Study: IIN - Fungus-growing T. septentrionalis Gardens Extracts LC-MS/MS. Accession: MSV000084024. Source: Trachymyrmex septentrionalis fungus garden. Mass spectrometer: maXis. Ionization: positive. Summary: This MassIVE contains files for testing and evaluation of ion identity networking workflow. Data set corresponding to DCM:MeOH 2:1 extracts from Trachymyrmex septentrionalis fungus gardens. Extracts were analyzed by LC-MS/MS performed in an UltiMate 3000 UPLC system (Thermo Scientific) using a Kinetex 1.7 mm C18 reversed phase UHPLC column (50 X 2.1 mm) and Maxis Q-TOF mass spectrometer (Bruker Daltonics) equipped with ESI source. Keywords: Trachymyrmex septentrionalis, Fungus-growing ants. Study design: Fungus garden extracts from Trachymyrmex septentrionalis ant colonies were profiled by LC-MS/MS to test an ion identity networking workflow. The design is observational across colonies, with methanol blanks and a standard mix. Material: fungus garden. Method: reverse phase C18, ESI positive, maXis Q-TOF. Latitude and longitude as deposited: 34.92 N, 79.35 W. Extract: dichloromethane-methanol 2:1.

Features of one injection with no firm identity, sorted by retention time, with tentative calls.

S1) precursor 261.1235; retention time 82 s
107.050 100 C7H7O+
108.057 8
113.072 19 C5H9N2O+
131.065 7
134.062 8
136.073 46
137.069 9
138.053 16
153.062 11
154.072 15
155.082 35 C7H11N2O2+
167.049 6 C12H7O+
170.995 7
176.004 9
188.108 8 C12H14NO+
203.115 6
226.893 6
242.040 9
Assignment: Likely cyclo(tyrosyl-prolyl), O=C1NC(Cc2ccc(O)cc2)C(=O)N2CCCC12 or a close isomer (C14H16N2O3, [M+H]+). A better scan would help confirm this.
Possible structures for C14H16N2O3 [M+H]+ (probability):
- cyclo(tyrosyl-prolyl), O=C1NC(Cc2ccc(O)cc2)C(=O)N2CCCC12: 82%
- not listed: 18%

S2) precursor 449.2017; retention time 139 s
165.103 14 C9H13N2O+
185.098 10
207.113 11
223.090 14
235.065 21 C4H12N4NaO6+
239.060 14
257.131 10
280.147 11
306.085 17
306.114 21
316.161 10
332.122 11
350.127 62
351.140 11
352.148 13
360.085 10
405.172 13 C17H26N4NaO6+
449.196 100 C19H30N4NaO7+ precursor
Assignment: Best ion formula, uncertain: C19H30N4NaO7+. Another ion of the same compound would help confirm this.

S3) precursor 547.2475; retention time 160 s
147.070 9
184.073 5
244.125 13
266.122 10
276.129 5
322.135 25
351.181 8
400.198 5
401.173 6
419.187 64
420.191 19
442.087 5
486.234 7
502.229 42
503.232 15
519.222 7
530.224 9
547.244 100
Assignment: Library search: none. Formula candidates: C24H39N2O12+ 0.25. Mass differences fit NH3 to 530.224, CH3NO to 502.229.

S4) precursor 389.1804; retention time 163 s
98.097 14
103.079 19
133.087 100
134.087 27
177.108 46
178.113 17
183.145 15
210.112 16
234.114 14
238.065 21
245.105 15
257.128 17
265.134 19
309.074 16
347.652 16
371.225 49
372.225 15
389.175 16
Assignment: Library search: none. No formula scored well. Small ions: 98.097 C6H12N+.

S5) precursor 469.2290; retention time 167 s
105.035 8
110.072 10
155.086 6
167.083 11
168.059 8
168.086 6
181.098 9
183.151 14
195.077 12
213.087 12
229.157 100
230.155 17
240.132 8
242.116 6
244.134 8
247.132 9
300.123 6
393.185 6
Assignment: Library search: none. No formula scored well. Small ions: 155.086 C12H11+.

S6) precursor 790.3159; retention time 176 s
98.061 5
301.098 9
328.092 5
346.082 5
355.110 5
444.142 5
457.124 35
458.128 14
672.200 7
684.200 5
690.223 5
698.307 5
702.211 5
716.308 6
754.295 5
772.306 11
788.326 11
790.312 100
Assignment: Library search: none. No formula scored well. Mass differences fit H2O to 772.306, 2 H2O to 754.295. Small ions: 98.061 C5H8NO+.

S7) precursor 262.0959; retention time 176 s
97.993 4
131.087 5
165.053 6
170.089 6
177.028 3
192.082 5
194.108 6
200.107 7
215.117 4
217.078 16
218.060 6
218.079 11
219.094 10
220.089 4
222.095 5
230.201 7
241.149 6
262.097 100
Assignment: Best ion formula, uncertain: C16H12N3O+. A better scan would help confirm this.

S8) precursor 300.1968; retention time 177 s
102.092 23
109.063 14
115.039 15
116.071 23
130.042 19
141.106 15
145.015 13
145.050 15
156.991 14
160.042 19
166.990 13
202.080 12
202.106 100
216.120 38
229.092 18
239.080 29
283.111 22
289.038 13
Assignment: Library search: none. No formula scored well. Small ions: 116.071 C5H10NO2+.

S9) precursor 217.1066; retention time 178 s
99.044 22 C5H7O2+
101.059 27 C5H9O2+
102.088 4
111.044 78 C6H7O2+
112.047 9
113.061 9
127.074 8 C7H11O2+
155.070 100 C8H11O3+
155.097 10
156.071 6
168.123 8
173.081 37 C8H13O4+
187.128 12
205.059 8
215.024 9
217.107 8 C10H17O5+ precursor
Assignment: Best ion formula, uncertain: C10H17O5+. This spectrum alone may not be enough to confirm it.
Possible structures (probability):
- bis(2-hydroxyethyl) hexanedioate, O=C(CCCCC(=O)OCCO)OCCO as [M+H-H2O]+: 9%
- Lactone G (AA-DEG), O=C1CCCCC(=O)OCCOCCO1 as [M+H]+: 9%
- 6-[2-(2-hydroxyethoxy)ethoxy]-6-oxohexanoic acid, O=C(O)CCCCC(=O)OCCOCCO as [M+H-H2O]+: 6%
- not listed: 76%

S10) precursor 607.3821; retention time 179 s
116.069 5
169.133 31 C9H17N2O+
170.138 6
171.149 5 C9H19N2O+
196.142 4
197.128 93 C10H17N2O2+
198.131 15
213.123 100 C10H17N2O3+
214.128 17
268.201 6 C14H26N3O2+
294.185 8 C20H24NO+
296.196 75 C15H26N3O3+
297.198 14
367.271 7
368.270 4 C23H34N3O+
393.258 7
395.267 15
396.274 4
Assignment: Tentatively CC(C)C(NC(=O)C1CCCN1)C(=O)NC(C(=O)NC(C(=O)N1CCCC1C(=O)N1CCCC1C(=O)O)C(C)C)C(C)C or a related isomer (C30H50N6O7, [M+H]+). Class: Polypeptides.
Possible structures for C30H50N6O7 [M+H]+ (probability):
- CC(C)C(NC(=O)C1CCCN1)C(=O)NC(C(=O)NC(C(=O)N1CCCC1C(=O)N1CCCC1C(=O)O)C(C)C)C(C)C: 63%
- CC(C)C(N)C(=O)N1CCCC1C(=O)NC(C(=O)NC(C(=O)N1CCCC1C(=O)N1CCCC1C(=O)O)C(C)C)C(C)C (in silico): 4%
- not listed: 33%

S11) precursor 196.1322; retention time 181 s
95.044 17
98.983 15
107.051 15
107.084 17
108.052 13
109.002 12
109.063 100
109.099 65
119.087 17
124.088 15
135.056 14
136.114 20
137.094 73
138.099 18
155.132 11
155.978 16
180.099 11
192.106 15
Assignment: Ion formula C11H18NO2+; adduct and structure open. Much of the strong signal is not assigned to this ion.

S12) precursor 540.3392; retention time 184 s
127.055 12 C10H7+
183.150 49 C10H19N2O+
195.096 12
211.139 37 C6H19N4O4+
212.144 14
233.143 12
277.942 13
295.189 13
297.186 13 C20H25O2+
304.077 12
308.190 29 C11H26N5O5+
324.228 11 C17H30N3O3+
326.206 19
330.200 34
346.203 12
427.248 100
428.265 15
540.337 13 C26H46N5O7+ precursor
Assignment: Best ion formula, uncertain: C26H46N5O7+.
Possible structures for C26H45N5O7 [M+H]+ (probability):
- CCC(C)C(N)C(=O)N1CCCC1C(=O)N1CCCC1C(=O)NC(CC(C)C)C(=O)NC(C(=O)O)C(C)O: 7%
- CCC(C)C(N)C(=O)N1CCCC1C(=O)N1CCCC1C(=O)NC(C(=O)NC(C(=O)O)C(C)O)C(C)CC (in silico): 3%
- not listed: 90%

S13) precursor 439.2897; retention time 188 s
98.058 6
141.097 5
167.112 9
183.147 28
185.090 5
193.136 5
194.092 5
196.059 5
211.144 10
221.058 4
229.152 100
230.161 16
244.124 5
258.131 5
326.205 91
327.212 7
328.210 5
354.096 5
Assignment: Ion C22H39N4O5+, likely [M+H]+ of C22H38N4O5; structure open.

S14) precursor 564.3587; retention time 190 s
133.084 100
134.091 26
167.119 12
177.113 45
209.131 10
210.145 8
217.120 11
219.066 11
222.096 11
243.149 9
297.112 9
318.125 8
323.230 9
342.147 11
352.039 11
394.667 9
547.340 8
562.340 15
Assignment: Ion formula C24H54NO13+; adduct and structure open. Much of the strong signal is not assigned to this ion.

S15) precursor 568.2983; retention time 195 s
110.070 7 C5H8N3+
116.064 8
169.133 100 C9H17N2O+
170.137 9
197.126 31 C5H17N4O4+
198.129 9
213.091 8 C14H13O2+
229.150 10
231.167 13
241.082 18 C10H13N2O5+
242.081 14 C14H12NO3+
255.094 10 C6H15N4O7+
320.118 9 C10H18N5O7+
328.217 28 C11H30N5O6+
338.133 36
385.996 9
394.942 7
515.746 9
Assignment: Best ion formula, uncertain: C26H42N5O9+.

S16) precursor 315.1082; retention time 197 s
147.121 8
159.091 79 C10H11N2+
160.090 9
183.051 7 C6H7N4O3+
184.087 100 C11H10N3+
185.085 13
212.081 10 C12H10N3O+
216.113 12 C12H14N3O+
217.120 8
240.077 43 C13H10N3O2+
241.081 7
253.135 6
258.059 11
258.084 12
259.097 9
272.105 28 C14H14N3O3+
283.081 18 C14H11N4O3+
315.110 47 C15H15N4O4+ precursor
Assignment: Best ion formula, uncertain: C15H15N4O4+.
Possible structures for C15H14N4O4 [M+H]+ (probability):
- COC(=O)Cn1c2nc(=O)[nH]c(=O)c-2nc2cc(C)c(C)cc21 (in silico): 11%
- Cc1cc2nc3c(=O)n(CC(=O)O)c(=O)nc-3n(C)c2cc1C: 3%
- not listed: 86%

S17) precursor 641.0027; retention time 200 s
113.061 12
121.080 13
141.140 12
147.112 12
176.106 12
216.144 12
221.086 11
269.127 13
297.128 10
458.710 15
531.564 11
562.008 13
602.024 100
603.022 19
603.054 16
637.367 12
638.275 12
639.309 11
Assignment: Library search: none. No formula scored well. Small ions: 147.112 C6H15N2O2+, 141.140 C8H17N2+, 113.061 C6H9O2+.

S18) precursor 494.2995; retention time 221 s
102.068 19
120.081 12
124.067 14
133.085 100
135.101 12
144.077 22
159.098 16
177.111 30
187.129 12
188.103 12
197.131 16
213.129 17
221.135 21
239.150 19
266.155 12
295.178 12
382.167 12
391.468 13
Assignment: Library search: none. No formula scored well. Small ions: 135.101 C6H15O3+, 120.081 C8H10N+.

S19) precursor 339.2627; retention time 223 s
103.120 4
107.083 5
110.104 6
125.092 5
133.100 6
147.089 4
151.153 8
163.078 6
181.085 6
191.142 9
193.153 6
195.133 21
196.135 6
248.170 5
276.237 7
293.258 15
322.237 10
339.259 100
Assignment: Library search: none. No formula scored well. Mass differences fit NH3 to 322.237, CH2O2 to 293.258.

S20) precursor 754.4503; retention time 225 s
169.133 12 C9H17N2O+
197.129 34 C10H17N2O2+
198.128 3
263.138 27
264.147 4
296.196 33 C15H26N3O3+
297.199 13
360.190 100
361.194 16
367.265 5
393.249 5
395.261 10
492.310 5
754.454 10 C39H60N7O8+ precursor
Assignment: Ion C39H60N7O8+, likely [M+H]+ of C39H59N7O8; structure open.
Possible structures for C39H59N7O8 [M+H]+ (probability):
- CC(C)C(N)C(=O)N1CCCC1C(=O)NC(C(=O)NC(C(=O)N1CCCC1C(=O)N1CCCC1C(=O)NC(Cc1ccccc1)C(=O)O)C(C)C)C(C)C (in silico): 12%
- not listed: 88%

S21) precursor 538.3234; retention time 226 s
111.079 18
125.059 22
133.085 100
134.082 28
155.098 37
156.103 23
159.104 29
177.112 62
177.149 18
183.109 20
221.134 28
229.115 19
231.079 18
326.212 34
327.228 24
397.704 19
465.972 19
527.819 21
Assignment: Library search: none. No formula scored well. Small ions: 156.103 C8H14NO2+.

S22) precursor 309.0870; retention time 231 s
180.086 4
205.077 6 C14H9N2+
206.087 9
206.145 4
207.090 12
221.068 7
223.059 5
233.083 3
234.073 4
235.082 5
263.080 100 C16H11N2O2+
264.084 11
281.093 8 C16H13N2O3+
Assignment: [M+H]+ of C17H12N2O4, probably Flazin, O=C(O)c1cc2c([nH]c3ccccc32)c(-c2ccc(CO)o2)n1. Class: Harmala alkaloids.
Possible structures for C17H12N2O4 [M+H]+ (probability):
- Flazin, O=C(O)c1cc2c([nH]c3ccccc32)c(-c2ccc(CO)o2)n1: 79%
- not listed: 21%

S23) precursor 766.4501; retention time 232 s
126.053 4
153.136 3
181.131 3
209.128 25 C11H17N2O2+
210.132 6
263.139 31 C14H19N2O3+
264.138 6 C18H18NO+
308.195 19
309.199 6
360.190 100
361.191 17
407.265 11
504.318 3
766.444 4 C40H60N7O8+ precursor
Assignment: Ion C40H60N7O8+, likely [M+H]+ of C40H59N7O8; structure open.

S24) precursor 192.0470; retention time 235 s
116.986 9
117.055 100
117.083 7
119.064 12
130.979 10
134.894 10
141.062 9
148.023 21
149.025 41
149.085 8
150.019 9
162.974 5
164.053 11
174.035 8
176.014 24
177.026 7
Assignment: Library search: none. No formula scored well. Mass differences fit CO to 164.053.

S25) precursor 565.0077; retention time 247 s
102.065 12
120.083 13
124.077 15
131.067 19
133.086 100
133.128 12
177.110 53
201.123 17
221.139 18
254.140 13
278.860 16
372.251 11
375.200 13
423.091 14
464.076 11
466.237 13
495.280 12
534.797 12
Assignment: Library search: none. No formula scored well. Small ions: 124.077 C7H10NO+, 102.065 C3H8N3O+.
